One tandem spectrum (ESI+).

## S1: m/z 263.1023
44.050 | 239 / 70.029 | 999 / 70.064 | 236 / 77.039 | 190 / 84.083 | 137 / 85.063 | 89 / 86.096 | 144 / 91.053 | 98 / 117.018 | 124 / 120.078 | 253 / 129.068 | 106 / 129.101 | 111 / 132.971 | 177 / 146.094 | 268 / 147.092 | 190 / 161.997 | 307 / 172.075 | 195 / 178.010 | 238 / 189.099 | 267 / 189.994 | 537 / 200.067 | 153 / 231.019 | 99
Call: Tentative composition C13H15N2O4+.

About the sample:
Organism: Homo sapiens
MS platform: 6545 Q-TOF LC/MS
Study: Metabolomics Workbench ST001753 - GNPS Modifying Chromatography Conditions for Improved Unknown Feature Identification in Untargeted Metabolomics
Keywords: GNPS
